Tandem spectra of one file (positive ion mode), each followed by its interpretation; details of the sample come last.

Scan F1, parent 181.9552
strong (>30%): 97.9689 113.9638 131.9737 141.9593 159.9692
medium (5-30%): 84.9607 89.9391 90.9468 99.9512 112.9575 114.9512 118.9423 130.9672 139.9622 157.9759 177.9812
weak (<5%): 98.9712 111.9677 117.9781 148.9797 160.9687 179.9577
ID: Likely inorganic or metal-containing ion. Estimated probability 0.80. Observed at 15.0 min.

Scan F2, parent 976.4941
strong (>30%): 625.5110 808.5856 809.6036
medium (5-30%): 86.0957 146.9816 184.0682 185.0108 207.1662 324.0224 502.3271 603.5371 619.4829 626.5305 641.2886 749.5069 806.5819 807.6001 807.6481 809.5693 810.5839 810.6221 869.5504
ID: Fragments with one fitting formula: 86.0957 C5H12N+. No formula scored well. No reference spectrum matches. Observed at 14.3 min.

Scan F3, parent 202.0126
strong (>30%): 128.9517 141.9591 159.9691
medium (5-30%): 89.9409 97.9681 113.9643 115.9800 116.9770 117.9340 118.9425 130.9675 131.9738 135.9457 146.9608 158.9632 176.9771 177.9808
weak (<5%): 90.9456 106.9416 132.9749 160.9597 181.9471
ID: Likely inorganic or metal-containing ion. Estimated probability 0.80. Observed at 15.0 min.

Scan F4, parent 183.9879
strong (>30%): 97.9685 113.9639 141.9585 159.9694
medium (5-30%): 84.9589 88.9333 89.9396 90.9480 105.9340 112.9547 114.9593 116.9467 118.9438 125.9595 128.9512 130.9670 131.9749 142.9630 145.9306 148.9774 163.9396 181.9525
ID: Likely inorganic or metal-containing ion. Estimated probability 0.80. Observed at 15.0 min.

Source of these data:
Organism: Homo sapiens
Instrument: maXis 4G
Preparation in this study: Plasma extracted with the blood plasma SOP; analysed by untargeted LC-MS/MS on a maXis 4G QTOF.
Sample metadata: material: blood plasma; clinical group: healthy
Data set: Nobel twin study blood plasma
Keywords: blood, serum, twins, NAFLD, Cirrhosis
